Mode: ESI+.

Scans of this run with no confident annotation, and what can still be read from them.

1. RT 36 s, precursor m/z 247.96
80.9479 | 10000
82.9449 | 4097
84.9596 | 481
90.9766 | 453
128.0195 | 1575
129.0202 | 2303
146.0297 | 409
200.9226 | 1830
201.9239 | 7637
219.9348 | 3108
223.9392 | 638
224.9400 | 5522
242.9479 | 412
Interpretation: Likely inorganic or metal-containing ion.

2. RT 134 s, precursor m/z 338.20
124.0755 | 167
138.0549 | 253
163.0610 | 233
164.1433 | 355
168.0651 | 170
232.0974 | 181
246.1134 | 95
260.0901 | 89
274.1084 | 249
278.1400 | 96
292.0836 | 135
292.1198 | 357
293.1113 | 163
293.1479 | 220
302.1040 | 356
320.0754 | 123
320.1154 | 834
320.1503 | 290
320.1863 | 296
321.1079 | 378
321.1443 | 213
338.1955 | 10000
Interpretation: Probably not a sample metabolite as such: calcium adduct ion, CaC14H35N2O2Cl+.

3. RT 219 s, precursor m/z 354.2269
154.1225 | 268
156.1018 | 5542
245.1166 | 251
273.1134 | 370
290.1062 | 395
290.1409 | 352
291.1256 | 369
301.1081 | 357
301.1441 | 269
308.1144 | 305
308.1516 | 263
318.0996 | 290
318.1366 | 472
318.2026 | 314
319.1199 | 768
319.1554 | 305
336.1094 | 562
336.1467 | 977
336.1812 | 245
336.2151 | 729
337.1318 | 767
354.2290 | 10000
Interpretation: Fragments with one fitting formula: 156.1018 C8H14NO2+.

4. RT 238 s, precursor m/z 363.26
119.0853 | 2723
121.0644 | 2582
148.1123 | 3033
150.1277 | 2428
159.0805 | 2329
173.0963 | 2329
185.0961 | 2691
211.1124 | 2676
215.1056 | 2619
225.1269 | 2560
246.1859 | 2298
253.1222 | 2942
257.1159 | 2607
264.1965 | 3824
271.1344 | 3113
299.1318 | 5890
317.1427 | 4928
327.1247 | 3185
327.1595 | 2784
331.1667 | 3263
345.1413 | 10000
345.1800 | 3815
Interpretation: Fragments with one fitting formula: 150.1277 C10H16N+, 148.1123 C10H14N+, 121.0644 C8H9O+, 119.0853 C9H11+.

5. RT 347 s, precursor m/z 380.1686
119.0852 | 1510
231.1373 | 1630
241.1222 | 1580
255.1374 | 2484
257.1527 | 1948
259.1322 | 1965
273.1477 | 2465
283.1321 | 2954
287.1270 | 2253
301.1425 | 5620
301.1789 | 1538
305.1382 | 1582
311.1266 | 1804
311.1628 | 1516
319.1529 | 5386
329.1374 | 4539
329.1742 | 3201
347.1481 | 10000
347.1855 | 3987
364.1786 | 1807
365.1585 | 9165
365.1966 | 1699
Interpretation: Fragments with one fitting formula: 119.0852 C9H11+.

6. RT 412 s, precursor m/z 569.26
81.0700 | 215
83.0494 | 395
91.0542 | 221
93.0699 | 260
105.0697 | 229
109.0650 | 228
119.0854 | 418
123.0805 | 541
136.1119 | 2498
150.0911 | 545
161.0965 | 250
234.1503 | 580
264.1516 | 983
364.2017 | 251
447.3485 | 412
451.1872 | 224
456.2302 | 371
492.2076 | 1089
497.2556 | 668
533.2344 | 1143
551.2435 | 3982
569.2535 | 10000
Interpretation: Fragments with one fitting formula: 150.0911 C9H12NO+, 136.1119 C9H14N+, 123.0805 C8H11O+, 119.0854 C9H11+, 109.0650 C7H9O+, 105.0697 C8H9+, 93.0699 C7H9+, 91.0542 C7H7+, 83.0494 C5H7O+, 81.0700 C6H9+.

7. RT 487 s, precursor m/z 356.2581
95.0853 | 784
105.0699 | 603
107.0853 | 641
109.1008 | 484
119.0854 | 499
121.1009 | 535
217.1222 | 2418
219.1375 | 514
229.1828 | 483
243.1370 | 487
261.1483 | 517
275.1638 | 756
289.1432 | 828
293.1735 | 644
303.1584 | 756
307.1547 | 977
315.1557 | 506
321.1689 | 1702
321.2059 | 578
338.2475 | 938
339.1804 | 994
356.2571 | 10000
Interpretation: Fragments with one fitting formula: 121.1009 C9H13+, 119.0854 C9H11+, 109.1008 C8H13+, 107.0853 C8H11+, 105.0699 C8H9+, 95.0853 C7H11+.

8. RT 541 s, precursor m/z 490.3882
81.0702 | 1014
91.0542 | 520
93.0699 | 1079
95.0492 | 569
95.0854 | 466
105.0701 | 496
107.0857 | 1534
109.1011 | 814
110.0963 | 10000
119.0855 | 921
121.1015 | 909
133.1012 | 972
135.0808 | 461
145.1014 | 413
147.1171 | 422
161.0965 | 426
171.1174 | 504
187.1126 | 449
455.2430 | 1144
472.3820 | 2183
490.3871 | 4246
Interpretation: Fragments with one fitting formula: 121.1015 C9H13+, 119.0855 C9H11+, 110.0963 C7H12N+, 109.1011 C8H13+, 107.0857 C8H11+, 95.0492 C6H7O+, 93.0699 C7H9+, 91.0542 C7H7+, 81.0702 C6H9+.

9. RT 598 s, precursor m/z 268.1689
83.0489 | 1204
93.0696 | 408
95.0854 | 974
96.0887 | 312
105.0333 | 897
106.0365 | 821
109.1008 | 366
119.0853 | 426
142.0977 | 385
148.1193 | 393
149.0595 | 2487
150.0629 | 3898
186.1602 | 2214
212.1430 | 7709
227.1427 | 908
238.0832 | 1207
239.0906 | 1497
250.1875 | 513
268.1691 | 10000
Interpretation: Fragments with one fitting formula: 119.0853 C9H11+, 95.0854 C7H11+, 93.0696 C7H9+, 83.0489 C5H7O+.

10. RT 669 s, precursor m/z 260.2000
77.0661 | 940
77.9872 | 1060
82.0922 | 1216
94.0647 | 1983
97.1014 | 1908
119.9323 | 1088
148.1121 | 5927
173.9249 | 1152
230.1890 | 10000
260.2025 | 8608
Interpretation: Fragments with one fitting formula: 148.1121 C10H14N+, 97.1014 C7H13+, 94.0647 C6H8N+.

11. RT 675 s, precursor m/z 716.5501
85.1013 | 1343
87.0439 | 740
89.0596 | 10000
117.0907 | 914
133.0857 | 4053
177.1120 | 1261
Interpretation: Fragments with one fitting formula: 117.0907 C6H13O2+, 89.0596 C4H9O2+, 87.0439 C4H7O2+, 85.1013 C6H13+.

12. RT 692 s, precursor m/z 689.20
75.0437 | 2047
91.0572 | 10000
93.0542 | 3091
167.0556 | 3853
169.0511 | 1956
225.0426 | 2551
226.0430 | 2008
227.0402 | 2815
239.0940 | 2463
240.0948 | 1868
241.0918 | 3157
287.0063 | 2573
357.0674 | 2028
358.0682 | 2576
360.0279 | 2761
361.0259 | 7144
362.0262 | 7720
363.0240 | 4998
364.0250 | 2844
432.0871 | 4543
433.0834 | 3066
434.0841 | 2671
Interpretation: Fragments with one fitting formula: 169.0511 C9H5N4+, 167.0556 C6H7N4O2+, 93.0542 C3H9O3+, 75.0437 C3H7O2+.
